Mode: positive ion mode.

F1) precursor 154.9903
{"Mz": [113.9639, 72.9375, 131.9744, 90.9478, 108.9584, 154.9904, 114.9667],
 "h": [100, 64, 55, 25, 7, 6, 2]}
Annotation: Likely inorganic or metal-containing ion. Confidence 0.80. tR 560 s.

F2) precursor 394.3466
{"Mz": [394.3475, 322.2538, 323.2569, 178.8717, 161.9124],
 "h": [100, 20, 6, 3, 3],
 "annotation": ["C28H44N+ precursor", "C23H32N+", "", "", ""]}
Annotation: [M+H]+ of C28H43N; best candidate, uncertain: DODPA, CC(C)(C)CC(C)(C)c1ccc(Nc2ccc(C(C)(C)CC(C)(C)C)cc2)cc1. Confidence 0.51. tR 573 s.
Ranked candidates for C28H43N [M+H]+: DODPA, CC(C)(C)CC(C)(C)c1ccc(Nc2ccc(C(C)(C)CC(C)(C)C)cc2)cc1 0.51; CCCCCC(C)(C)c1ccc(Nc2ccc(C(C)(C)C)cc2CC)c(CC)c1 0.04; CCCCCC(C)(C)c1cccc(Nc2cccc(C(C)(C)CCCCC)c2)c1 0.04; CCCCCC(C)(C)c1ccc(Nc2ccc(C(C)(C)CCCCC)cc2)cc1 0.03; something else 0.38

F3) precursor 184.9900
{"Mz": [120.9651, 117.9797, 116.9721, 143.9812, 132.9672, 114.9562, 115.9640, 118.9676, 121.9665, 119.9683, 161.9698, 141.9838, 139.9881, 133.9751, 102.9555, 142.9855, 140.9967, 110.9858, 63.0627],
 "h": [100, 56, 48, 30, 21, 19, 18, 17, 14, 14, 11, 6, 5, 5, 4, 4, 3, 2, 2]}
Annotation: Likely inorganic or metal-containing ion. Confidence 0.80. tR 580 s.

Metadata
Sample origin: Mus musculus
Acquired on: Q Exactive
Sample: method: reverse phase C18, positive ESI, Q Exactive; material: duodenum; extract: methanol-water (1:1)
Study: ABX 3D Mouse Plates 1-16
Tags: 3DMouse
